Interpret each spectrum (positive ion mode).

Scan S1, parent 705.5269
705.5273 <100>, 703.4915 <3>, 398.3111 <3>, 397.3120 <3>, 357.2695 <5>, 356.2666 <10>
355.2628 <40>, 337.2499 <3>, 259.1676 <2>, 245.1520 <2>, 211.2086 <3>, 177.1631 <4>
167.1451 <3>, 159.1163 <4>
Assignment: Small ions: 159.1163 C12H15+. No formula scored well. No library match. Eluted at 7.2 min.

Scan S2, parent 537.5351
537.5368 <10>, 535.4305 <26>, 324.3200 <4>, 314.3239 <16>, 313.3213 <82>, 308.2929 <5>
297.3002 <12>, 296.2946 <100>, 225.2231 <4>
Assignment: Candidate ion formulas, none certain: C34H69N2O2+ 0.32. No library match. Eluted at 7.2 min.

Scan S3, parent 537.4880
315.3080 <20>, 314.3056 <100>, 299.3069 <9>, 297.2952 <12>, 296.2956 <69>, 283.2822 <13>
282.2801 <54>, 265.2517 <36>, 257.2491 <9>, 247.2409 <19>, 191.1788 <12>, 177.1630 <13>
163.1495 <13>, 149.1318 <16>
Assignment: Ion formula C34H65O4+; adduct and structure open. Much of the strong signal is not assigned to this ion. Eluted at 8.2 min.

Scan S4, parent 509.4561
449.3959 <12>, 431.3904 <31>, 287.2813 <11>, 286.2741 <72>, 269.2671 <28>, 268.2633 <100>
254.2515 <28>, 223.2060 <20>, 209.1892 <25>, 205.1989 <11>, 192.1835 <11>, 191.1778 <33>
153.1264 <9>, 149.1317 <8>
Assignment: Best ion formula, uncertain: C32H61O4+. Much of the strong signal is not assigned to this ion. Eluted at 7.8 min.

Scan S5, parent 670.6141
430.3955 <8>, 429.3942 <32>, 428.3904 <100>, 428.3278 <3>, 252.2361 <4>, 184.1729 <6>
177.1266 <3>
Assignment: Candidate ion formulas, none certain: C44H80NO3+ 0.81. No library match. Eluted at 9.8 min.

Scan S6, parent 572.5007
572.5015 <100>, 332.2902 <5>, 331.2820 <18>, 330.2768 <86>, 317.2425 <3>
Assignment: Candidate ion formulas, none certain: C32H66N3O5+ 0.10. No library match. Eluted at 8.2 min.

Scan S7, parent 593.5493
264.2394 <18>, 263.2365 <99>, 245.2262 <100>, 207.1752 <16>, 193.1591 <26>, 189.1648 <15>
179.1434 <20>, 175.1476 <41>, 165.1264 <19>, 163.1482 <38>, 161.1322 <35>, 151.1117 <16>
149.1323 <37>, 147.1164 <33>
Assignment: Best ion formula, uncertain: C38H73O4+. Likely class: Fatty Acyls. Eluted at 10.0 min.
Annotated peaks: 147.1164: C11H15+ | 149.1323: C11H17+ | 151.1117: C10H15O+ | 161.1322: C12H17+ | 163.1482: C12H19+ | 165.1264: C11H17O+ | 175.1476: C13H19+ | 179.1434: C12H19O+ | 193.1591: C13H21O+ | 207.1752: C14H23O+ | 245.2262: C18H29+ | 263.2365: C18H31O+

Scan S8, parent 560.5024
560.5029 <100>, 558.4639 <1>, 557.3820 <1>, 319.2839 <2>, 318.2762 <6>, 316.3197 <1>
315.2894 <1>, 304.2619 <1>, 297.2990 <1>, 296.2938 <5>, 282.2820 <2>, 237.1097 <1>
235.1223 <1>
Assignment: Likely formula C34H67NO3 ([M+Na]+, ion C34H67NNaO3+). Likely class: Fatty Acyls. Another ion of the same compound would help confirm this. Eluted at 8.8 min.
Annotated peaks: 296.2938: C19H38NO+ | 315.2894: C19H39O3+ | 316.3197: C19H42NO2+ | 318.2762: C19H37NNaO+ | 560.5029: precursor

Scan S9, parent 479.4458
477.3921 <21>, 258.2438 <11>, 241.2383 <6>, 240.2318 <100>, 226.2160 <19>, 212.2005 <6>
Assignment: Ion formula C31H59O3+; adduct and structure open. Another ion of the same compound would help confirm this. Much of the strong signal is not assigned to this ion. Eluted at 7.4 min.

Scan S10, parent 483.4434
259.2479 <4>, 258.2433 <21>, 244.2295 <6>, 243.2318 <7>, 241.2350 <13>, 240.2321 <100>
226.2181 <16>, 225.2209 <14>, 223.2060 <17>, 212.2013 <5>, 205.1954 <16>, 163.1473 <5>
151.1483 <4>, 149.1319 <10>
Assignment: Best ion formula, uncertain: C30H59O4+. Much of the strong signal is not assigned to this ion. Eluted at 7.1 min.

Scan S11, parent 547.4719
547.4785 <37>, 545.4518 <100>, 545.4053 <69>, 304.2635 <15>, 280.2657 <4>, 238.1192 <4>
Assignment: Ion formula C33H64NaO4+; adduct and structure open. Another ion of the same compound would help confirm this. Eluted at 8.0 min.

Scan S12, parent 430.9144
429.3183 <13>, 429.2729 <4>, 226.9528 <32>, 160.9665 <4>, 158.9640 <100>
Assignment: Reads as inorganic or metal-containing ion. Eluted at 11.1 min.

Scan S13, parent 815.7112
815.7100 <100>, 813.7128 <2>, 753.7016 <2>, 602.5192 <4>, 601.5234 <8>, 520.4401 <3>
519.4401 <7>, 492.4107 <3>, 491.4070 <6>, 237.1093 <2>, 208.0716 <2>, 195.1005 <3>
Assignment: Best ion formula, uncertain: C52H95O6+. Eluted at 10.1 min.

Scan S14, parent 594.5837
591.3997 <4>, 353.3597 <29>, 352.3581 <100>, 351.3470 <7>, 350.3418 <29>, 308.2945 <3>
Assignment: Best ion formula, uncertain: C38H76NO3+. Eluted at 8.8 min.
Annotated peaks: 350.3418: C23H44NO+ | 352.3581: C23H46NO+

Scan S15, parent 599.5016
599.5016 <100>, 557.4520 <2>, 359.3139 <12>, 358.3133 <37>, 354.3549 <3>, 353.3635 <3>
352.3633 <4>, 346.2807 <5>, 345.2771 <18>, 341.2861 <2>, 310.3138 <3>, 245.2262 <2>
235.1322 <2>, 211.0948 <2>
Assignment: Ion formula C37H68NaO4+; adduct and structure open. Another ion of the same compound would help confirm this. Eluted at 8.8 min.

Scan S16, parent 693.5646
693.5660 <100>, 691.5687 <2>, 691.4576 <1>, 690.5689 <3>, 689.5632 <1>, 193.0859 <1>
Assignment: Reads as inorganic or metal-containing ion. Eluted at 8.8 min.

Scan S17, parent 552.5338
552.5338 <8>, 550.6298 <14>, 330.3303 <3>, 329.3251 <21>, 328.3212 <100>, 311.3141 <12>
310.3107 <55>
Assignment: Best ion formula, uncertain: C35H70NO3+. Eluted at 7.9 min.
Annotated peaks: 310.3107: C20H40NO+ | 328.3212: C20H42NO2+ | 552.5338: precursor

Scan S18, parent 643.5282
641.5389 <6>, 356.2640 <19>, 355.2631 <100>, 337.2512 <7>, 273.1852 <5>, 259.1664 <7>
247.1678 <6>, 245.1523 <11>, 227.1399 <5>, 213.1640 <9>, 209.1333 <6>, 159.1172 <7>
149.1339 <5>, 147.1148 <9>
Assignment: Likely formula C41H70O5 ([M+H]+, ion C41H71O5+). Likely class: Steroids and steroid derivatives. Eluted at 7.2 min.
Annotated peaks: 159.1172: C12H15+ | 209.1333: C16H17+ | 213.1640: C16H21+ | 245.1523: C16H21O2+ | 273.1852: C18H25O2+ | 337.2512: C24H33O+ | 355.2631: C24H35O2+
Candidates for C41H70O5 [M+H]+, with the chance of each: CCCCCCCC=CCCCCCCCC(=O)OC1CCC2(C)C(CCC3C2CC(O)C2(C)C(C(C)CCC(=O)O)CCC32)C1 (43%) | not listed (57%)

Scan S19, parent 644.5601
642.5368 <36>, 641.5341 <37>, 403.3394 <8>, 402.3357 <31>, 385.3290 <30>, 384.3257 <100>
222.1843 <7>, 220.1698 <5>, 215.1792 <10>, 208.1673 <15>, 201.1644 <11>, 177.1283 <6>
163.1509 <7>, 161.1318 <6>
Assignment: Best ion formula, uncertain: C41H74NO4+. Eluted at 7.6 min.
Annotated peaks: 161.1318: C12H17+ | 201.1644: C15H21+ | 215.1792: C16H23+ | 220.1698: C14H22NO+ | 222.1843: C14H24NO+ | 384.3257: C26H42NO+ | 402.3357: C26H44NO2+

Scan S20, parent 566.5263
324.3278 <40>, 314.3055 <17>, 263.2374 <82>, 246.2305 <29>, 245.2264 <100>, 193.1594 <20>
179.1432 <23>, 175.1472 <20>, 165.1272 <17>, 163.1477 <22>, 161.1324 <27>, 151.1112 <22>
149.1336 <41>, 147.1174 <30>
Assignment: Small ions: 163.1477 C12H19+, 161.1324 C12H17+, 147.1174 C11H15+. No formula scored well. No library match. Eluted at 9.0 min.

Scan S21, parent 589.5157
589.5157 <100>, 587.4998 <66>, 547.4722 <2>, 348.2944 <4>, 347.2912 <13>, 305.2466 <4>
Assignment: Best ion formula, uncertain: C36H70NaO4+. Eluted at 9.6 min.

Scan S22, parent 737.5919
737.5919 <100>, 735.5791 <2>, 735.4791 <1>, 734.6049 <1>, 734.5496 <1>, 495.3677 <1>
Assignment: Best ion formula, uncertain: C44H81O8+. Eluted at 8.7 min.

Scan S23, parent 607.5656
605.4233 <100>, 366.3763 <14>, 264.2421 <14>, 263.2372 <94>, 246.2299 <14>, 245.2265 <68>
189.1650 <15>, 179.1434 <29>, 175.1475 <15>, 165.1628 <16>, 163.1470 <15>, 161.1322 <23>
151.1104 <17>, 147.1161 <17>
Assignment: Small ions: 161.1322 C12H17+, 147.1161 C11H15+. No formula scored well. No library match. Eluted at 10.6 min.

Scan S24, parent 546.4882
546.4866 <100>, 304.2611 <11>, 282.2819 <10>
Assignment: Best ion formula, uncertain: C33H65NNaO3+. Another ion of the same compound would help confirm this. Eluted at 8.4 min.
Annotated peaks: 304.2611: C18H35NNaO+ | 546.4866: precursor

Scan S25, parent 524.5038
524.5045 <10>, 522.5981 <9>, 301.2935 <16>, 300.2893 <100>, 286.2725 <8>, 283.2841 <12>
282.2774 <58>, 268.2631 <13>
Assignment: Best ion formula, uncertain: C33H66NO3+. Likely class: Fatty Acyls. This scan alone may not settle the call. Eluted at 8.1 min.
Annotated peaks: 268.2631: C17H34NO+ | 286.2725: C17H36NO2+ | 300.2893: C18H38NO2+ | 524.5045: precursor

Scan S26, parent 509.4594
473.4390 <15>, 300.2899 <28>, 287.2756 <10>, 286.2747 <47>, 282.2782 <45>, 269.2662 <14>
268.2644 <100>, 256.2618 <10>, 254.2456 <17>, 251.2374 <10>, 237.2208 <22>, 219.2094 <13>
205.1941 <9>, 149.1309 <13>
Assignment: Best ion formula, uncertain: C32H61O4+. This scan alone may not settle the call. Much of the strong signal is not assigned to this ion. Eluted at 7.2 min.

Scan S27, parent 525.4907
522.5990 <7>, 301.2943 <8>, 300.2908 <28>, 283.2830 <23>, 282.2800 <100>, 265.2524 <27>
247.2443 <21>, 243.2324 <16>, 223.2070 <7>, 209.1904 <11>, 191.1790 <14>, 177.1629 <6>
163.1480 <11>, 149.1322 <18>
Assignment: Ion formula C33H65O4+; adduct and structure open. Much of the strong signal is not assigned to this ion. Eluted at 8.0 min.

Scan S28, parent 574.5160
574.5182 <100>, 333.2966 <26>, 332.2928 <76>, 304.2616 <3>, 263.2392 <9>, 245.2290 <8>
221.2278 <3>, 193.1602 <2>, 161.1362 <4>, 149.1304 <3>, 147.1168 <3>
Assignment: Best ion formula, uncertain: C35H69NNaO3+. Another ion of the same compound would help confirm this. Eluted at 8.8 min.
Annotated peaks: 304.2616: C18H35NNaO+ | 332.2928: C20H39NNaO+ | 574.5182: precursor

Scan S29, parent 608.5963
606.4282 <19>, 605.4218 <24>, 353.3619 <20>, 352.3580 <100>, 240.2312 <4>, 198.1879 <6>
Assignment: Best ion formula, uncertain: C39H78NO3+. This scan alone may not settle the call. Eluted at 9.4 min.
Annotated peaks: 240.2312: C15H30NO+ | 352.3580: C23H46NO+

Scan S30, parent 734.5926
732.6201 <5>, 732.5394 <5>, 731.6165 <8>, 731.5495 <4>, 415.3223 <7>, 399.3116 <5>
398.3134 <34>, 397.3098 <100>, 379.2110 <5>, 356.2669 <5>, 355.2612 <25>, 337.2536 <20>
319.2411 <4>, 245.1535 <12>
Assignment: Best ion formula, uncertain: C44H80NO7+. Eluted at 7.1 min.
Annotated peaks: 245.1535: C16H21O2+ | 319.2411: C24H31+ | 337.2536: C24H33O+ | 355.2612: C24H35O2+ | 379.2110: C21H31O6+ | 397.3098: C27H41O2+ | 415.3223: C27H43O3+
Candidates for C44H76O7 [M+NH4]+, with the chance of each: CCCCCCCCCC(=O)OC1CCC2(C)C(C1)CC(OC(=O)CCCCCCCCC)C1C2CC(O)C2(C)C(C(C)CCC(=O)O)CCC12 (6%) | CCCCCCCCCC(=O)OC1CC2CC(O)CCC2(C)C2CC(OC(=O)CCCCCCCCC)C3(C)C(C(C)CCC(=O)O)CCC3C12 (5%) | not listed (89%)

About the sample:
Mass spectrometer: maXis
Study design: Synthetic mixtures of acyl esters were made by esterification with fatty acids of different chain lengths and analysed by LC-MS/MS to create reference MS/MS spectra. These spectra support reverse metabolomics searches of public data. No biological comparison is designed.
This injection: method: LC-MS/MS, maXis Q-ToF, positive mode; material: synthetic acyl ester mixture with fatty acid C15:0; run type: standard
Study: Synthetic mixtures of acyl esters
Tags: acyl esters, lipid
